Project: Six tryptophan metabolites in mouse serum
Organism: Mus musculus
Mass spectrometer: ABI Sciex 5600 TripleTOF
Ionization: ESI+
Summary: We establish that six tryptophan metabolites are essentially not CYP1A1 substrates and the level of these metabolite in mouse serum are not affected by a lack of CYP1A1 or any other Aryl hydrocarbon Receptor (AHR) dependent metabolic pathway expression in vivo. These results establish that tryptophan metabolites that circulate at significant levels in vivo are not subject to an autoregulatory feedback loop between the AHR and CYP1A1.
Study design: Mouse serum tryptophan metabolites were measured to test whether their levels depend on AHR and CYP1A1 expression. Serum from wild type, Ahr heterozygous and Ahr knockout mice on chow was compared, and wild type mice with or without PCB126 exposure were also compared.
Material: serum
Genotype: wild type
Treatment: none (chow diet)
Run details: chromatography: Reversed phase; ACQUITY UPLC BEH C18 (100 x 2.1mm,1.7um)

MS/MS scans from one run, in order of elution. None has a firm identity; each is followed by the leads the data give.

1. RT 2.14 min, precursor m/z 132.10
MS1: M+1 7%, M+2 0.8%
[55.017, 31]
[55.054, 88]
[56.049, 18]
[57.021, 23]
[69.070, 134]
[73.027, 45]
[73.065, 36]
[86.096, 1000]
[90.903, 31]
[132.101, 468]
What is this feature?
Small ions: 69.070 C5H9+, 55.054 C4H7+.

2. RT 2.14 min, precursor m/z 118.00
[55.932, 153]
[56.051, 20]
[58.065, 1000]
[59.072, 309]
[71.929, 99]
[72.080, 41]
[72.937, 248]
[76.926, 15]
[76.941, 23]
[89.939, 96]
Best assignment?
Likely inorganic or metal-containing ion.

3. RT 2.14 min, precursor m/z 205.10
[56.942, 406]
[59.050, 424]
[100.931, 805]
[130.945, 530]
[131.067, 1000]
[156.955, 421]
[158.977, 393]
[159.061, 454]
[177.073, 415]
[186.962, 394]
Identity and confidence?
Likely inorganic or metal-containing ion. This scan alone may not settle the call.

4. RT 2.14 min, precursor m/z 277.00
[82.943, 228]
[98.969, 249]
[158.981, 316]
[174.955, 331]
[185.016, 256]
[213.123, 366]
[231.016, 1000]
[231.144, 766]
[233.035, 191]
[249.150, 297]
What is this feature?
Likely inorganic or metal-containing ion. This scan alone may not settle the call.

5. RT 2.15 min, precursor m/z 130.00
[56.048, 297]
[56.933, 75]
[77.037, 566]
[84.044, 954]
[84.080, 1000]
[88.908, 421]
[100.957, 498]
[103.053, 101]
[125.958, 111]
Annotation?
Likely inorganic or metal-containing ion. This scan alone may not settle the call.

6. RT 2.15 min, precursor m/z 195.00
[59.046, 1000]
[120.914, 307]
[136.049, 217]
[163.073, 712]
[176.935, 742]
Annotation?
Likely inorganic or metal-containing ion. This scan alone may not settle the call.

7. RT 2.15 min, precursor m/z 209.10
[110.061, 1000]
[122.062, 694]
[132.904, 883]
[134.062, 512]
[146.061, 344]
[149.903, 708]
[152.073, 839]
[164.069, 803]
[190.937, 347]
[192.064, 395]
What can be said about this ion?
Likely inorganic or metal-containing ion. This scan alone may not settle the call.

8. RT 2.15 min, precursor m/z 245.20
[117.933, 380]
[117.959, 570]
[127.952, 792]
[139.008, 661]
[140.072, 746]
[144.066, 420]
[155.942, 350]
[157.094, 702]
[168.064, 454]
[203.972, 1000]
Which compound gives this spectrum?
Likely inorganic or metal-containing ion. This scan alone may not settle the call.

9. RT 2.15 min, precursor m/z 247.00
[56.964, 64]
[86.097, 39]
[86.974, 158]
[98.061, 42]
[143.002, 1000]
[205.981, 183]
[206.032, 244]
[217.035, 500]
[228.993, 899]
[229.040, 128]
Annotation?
Likely inorganic or metal-containing ion. This scan alone may not settle the call.

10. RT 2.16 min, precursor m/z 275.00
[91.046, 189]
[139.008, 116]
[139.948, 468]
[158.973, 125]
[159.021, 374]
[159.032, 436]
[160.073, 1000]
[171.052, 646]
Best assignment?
Likely inorganic or metal-containing ion. This scan alone may not settle the call.

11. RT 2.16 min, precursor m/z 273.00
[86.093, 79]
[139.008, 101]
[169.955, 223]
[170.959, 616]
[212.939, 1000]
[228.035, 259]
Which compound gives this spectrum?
Likely inorganic or metal-containing ion.

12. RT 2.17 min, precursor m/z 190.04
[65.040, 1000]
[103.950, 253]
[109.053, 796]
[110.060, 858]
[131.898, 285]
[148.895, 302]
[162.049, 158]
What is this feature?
Likely inorganic or metal-containing ion. This scan alone may not settle the call.

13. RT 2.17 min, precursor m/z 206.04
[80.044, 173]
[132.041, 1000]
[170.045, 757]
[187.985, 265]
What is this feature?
Likely inorganic or metal-containing ion. This scan alone may not settle the call. The spectrum may be mixed.

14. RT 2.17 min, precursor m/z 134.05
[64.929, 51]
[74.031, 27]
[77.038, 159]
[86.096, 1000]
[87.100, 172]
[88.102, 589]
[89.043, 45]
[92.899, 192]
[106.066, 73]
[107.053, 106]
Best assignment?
Likely inorganic or metal-containing ion. This scan alone may not settle the call.

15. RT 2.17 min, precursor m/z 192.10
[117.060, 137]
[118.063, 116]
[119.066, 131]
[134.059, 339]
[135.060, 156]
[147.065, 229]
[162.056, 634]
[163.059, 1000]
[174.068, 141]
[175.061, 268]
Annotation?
Likely inorganic or metal-containing ion. This scan alone may not settle the call.
